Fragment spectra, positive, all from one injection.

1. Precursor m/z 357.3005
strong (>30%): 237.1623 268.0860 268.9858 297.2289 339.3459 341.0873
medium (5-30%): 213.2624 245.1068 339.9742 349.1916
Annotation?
Best ion formula, uncertain: C21H41O4+. This scan alone may not settle the call. Much of the strong signal is not assigned to this ion. RT 19.0 min.

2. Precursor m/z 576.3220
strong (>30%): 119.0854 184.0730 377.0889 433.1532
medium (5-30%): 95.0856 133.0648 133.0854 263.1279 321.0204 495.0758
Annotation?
Small ions: 119.0854 C9H11+, 95.0856 C7H11+. Formula: undetermined. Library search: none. RT 19.2 min.

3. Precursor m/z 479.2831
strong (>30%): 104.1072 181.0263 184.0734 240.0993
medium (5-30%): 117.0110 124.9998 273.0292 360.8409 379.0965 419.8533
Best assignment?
Small ions: 104.1072 C5H14NO+. Often a marker: 104.1072 (choline); isomers are possible. Formula: undetermined. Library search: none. RT 20.6 min.

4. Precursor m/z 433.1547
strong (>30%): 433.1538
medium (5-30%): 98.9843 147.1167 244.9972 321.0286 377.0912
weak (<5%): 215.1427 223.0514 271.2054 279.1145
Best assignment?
Precursor loses C4H8 to 377.0912. Small ions: 147.1167 C11H15+. Candidate ion formulas, none certain: C24H27NaO4P+ 0.09. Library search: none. RT 18.9 min.

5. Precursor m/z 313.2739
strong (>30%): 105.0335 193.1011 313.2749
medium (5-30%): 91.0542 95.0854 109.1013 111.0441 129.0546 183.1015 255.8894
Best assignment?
Ion formula C19H37O3+; adduct and structure open. This scan alone may not settle the call. RT 20.1 min.

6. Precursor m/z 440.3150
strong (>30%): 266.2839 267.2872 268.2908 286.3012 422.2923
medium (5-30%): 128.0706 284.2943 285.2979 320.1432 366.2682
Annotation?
Small ions: 128.0706 C6H10NO2+. Formula: undetermined. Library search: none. RT 20.4 min.

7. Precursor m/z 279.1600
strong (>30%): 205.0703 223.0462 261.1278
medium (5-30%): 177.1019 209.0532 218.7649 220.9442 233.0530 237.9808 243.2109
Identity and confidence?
Ion formula C16H23O4+; adduct and structure open. This scan alone may not settle the call. Much of the strong signal is not assigned to this ion. RT 20.6 min.

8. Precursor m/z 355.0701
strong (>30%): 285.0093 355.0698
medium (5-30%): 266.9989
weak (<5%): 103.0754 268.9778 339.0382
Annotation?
Likely siloxane background ion. RT 20.4 min.

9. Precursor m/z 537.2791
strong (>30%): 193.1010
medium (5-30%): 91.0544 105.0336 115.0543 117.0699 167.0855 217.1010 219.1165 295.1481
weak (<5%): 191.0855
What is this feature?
Small ions: 117.0699 C9H9+, 115.0543 C9H7+, 91.0544 C7H7+. Candidate ion formulas, none certain: C31H41N2O4S+ 0.11. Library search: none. RT 19.6 min.

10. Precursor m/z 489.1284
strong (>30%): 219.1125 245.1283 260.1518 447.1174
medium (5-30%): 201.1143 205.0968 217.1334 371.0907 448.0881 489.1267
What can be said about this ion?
[M+H]+ of C21H21ClN6O6, probably C=CCN(CC=C)c1cc(NC(C)=O)c(N=Nc2c(Cl)cc([N+](=O)[O-])cc2[N+](=O)[O-])cc1OC. Class: Benzene and substituted derivatives. RT 18.3 min.
Fragment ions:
201.1143 C11H13N4+
217.1334 C13H17N2O+
371.0907 C18H16ClN4O3+
447.1174 C19H20ClN6O5+ (C2H2O lost)
448.0881 C18H17ClN6O6+•
489.1267 precursor
Candidates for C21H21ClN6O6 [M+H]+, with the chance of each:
C=CCN(CC=C)c1cc(NC(C)=O)c(N=Nc2c(Cl)cc([N+](=O)[O-])cc2[N+](=O)[O-])cc1OC: 0.74
none of these: 0.26

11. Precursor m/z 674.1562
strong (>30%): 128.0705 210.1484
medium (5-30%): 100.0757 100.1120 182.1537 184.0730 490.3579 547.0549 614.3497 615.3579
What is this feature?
Candidate ion formulas, none certain: C27H32NO19+ 0.87. Under C27H32NO19+: assigned ions: 547.0549 C20H19O18+, 210.1484 C12H20NO2+, 182.1537 C11H20NO+. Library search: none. RT 21.0 min.

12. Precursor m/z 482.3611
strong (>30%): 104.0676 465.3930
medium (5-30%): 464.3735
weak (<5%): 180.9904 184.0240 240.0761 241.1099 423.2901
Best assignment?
Best ion formula, uncertain: C24H53NO6P+. RT 19.6 min.

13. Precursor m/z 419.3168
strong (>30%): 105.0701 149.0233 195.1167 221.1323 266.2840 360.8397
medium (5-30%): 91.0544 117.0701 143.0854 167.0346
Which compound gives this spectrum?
Likely formula C26H42O4 ([M+H]+, ion C26H43O4+). Class: Benzene and substituted derivatives. RT 20.5 min.
Fragment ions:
91.0544 C7H7+
105.0701 C8H9+
117.0701 C9H9+
143.0854 C11H11+
149.0233 C8H5O3+
167.0346 C8H7O4+
195.1167 C15H15+
221.1323 C17H17+
Candidates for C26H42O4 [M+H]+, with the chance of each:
Diisononyl phthalate, CC(C)CCCCCCOC(=O)c1ccccc1C(=O)OCCCCCCC(C)C: 0.18
2-octadecoxycarbonylbenzoic acid, CCCCCCCCCCCCCCCCCCOC(=O)c1ccccc1C(=O)O: 0.05
Octyl decyl phthalate, CCCCCCCCCCOC(=O)c1ccccc1C(=O)OCCCCCCCC: 0.04
2-(16-methylheptadecoxycarbonyl)benzoic acid, CC(C)CCCCCCCCCCCCCCCOC(=O)c1ccccc1C(=O)O: 0.03
none of these: 0.70

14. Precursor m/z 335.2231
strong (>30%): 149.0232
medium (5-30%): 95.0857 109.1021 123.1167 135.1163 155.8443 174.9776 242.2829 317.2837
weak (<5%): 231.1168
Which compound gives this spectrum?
Best ion formula, uncertain: C20H31O4+. RT 20.9 min.
Fragment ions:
95.0857 C7H11+
109.1021 C8H13+
123.1167 C9H15+
135.1163 C10H15+
149.0232 C8H5O3+

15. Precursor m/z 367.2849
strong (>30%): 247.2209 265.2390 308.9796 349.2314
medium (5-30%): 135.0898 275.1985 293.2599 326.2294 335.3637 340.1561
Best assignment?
Ion formula C22H39O4+; adduct and structure open. This scan alone may not settle the call. RT 18.9 min.

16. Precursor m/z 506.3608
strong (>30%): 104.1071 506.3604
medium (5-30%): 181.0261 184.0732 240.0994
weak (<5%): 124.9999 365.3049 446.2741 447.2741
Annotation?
Likely formula C26H52NO6P ([M+H]+, ion C26H53NO6P+). Class: Glycerophospholipids. RT 20.3 min.
Fragment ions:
104.1071 C5H14NO+
124.9999 C2H6O4P+
181.0261 C5H10O5P+
184.0732 C5H15NO4P+
240.0994 C8H19NO5P+
365.3049 C23H41O3+
506.3604 precursor

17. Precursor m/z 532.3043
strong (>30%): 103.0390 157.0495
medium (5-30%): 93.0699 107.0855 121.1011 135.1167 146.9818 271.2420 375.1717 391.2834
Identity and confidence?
Likely formula C26H46NO8P ([M+H]+, ion C26H47NO8P+). Class: Glycerophospholipids. RT 18.7 min.
Fragment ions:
93.0699 C7H9+
103.0390 C4H7O3+
107.0855 C8H11+
121.1011 C9H13+
135.1167 C10H15+
157.0495 C7H9O4+
271.2420 C20H31+
391.2834 C24H39O4+

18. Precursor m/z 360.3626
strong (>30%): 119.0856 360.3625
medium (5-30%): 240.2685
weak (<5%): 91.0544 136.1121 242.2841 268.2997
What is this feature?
[M]+ of C25H46N; a weak lead is (4-ethylphenyl)methyl-dimethyl-tetradecylazanium, CCCCCCCCCCCCCC[N+](C)(C)Cc1ccc(CC)cc1 or something close to it. Class: Benzene and substituted derivatives. RT 20.4 min.
Fragment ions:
119.0856 C9H11+
136.1121 C9H14N+
240.2685 C16H34N+
242.2841 C16H36N+
360.3625 precursor
Candidates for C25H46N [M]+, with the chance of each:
(4-ethylphenyl)methyl-dimethyl-tetradecylazanium, CCCCCCCCCCCCCC[N+](C)(C)Cc1ccc(CC)cc1: 0.37
none of these: 0.63

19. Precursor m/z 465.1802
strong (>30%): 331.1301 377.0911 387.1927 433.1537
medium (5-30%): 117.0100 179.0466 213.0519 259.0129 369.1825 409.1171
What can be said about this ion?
Precursor loses CH4O to 433.1537, C4H8 to 409.1171. Candidate ion formulas, none certain: C20H35O8P2+ 0.63. If right, neutral C20H34O8P2, [M+H]+. Under C20H35O8P2+: fragments: 433.1537 C19H31O7P2+, 409.1171 C16H27O8P2+, 377.0911 C15H23O7P2+, 369.1825 C19H30O5P+, 259.0129 C6H13O7P2+, 179.0466 C6H12O4P+. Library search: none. RT 18.3 min.

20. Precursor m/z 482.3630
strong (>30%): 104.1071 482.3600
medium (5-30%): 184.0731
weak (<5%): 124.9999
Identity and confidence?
Likely the lipid LPC O-16:0 (C24H52NO6P, [M+H]+). RT 20.6 min.
Fragment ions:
104.1071 C5H14NO+
184.0731 C5H15NO4P+
482.3600 precursor

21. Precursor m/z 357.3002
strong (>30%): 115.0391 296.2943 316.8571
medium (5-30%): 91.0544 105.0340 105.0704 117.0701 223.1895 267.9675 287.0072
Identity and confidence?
Likely formula C21H40O4 ([M+H]+, ion C21H41O4+). RT 20.0 min.

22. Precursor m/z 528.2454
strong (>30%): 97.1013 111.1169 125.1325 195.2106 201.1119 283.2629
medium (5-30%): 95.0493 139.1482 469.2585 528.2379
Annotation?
Candidate ion formulas, none certain: C25H38NO11+ 0.52; C26H42NO6S2+ 0.15. Under C25H38NO11+: peaks explained: 201.1119 C10H17O4+, 195.2106 C14H27+, 139.1482 C10H19+, 125.1325 C9H17+, 111.1169 C8H15+, 97.1013 C7H13+, 95.0493 C6H7O+. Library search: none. RT 18.6 min.

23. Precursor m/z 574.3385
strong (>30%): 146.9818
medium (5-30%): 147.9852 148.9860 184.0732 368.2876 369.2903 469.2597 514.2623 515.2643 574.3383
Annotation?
Best ion formula, uncertain: C32H48NO8+. Another ion of the same compound would help confirm this. Much of the strong signal is not assigned to this ion. RT 18.7 min.

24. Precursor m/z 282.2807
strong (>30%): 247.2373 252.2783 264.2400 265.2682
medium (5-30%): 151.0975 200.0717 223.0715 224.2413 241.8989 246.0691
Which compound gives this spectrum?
Ion formula C18H36NO+; adduct and structure open. This scan alone may not settle the call. Much of the strong signal is not assigned to this ion. RT 20.8 min.

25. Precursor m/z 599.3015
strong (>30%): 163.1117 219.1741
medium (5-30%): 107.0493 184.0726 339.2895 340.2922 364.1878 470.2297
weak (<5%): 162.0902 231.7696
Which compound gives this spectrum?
Small ions: 163.1117 C11H15O+, 107.0493 C7H7O+. Formula: undetermined. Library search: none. RT 19.3 min.

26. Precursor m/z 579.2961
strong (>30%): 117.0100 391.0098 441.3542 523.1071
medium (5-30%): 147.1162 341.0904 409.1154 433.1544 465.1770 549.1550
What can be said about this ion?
Small ions: 147.1162 C11H15+. Formula: undetermined. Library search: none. RT 18.5 min.

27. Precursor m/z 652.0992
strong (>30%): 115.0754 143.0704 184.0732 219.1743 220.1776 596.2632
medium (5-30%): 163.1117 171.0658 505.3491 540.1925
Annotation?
Small ions: 163.1117 C11H15O+, 143.0704 C7H11O3+, 115.0754 C6H11O2+. Formula: undetermined. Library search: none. RT 18.4 min.

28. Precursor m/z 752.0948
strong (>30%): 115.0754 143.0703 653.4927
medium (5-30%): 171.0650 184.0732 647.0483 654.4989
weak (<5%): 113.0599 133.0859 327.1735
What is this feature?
Small ions: 143.0703 C7H11O3+, 115.0754 C6H11O2+. Formula: undetermined. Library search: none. RT 20.8 min.

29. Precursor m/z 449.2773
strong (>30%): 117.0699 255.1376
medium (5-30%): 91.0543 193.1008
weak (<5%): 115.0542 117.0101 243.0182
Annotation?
Small ions: 117.0699 C9H9+, 91.0543 C7H7+. Often a marker: 91.0543 (benzyl or tropylium); isomers are possible. Formula: undetermined. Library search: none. RT 18.8 min.

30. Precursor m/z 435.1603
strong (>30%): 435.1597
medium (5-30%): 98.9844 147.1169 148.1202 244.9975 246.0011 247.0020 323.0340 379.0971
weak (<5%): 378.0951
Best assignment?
Precursor loses C4H8 to 379.0971. Small ions: 147.1169 C11H15+. Formula: undetermined. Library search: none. RT 19.2 min.

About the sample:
Organism or sample type: Homo sapiens
MS platform: LTQ Orbitrap Velos
Preparation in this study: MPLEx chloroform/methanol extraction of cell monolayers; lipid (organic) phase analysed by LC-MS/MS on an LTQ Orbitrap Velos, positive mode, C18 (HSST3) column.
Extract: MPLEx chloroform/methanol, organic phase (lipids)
Treatment: mock infection
Strain: Calu-3
Material: cultured lung cells, lipid extract
Method: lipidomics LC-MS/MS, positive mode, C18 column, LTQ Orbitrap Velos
Time: 0 h
Project: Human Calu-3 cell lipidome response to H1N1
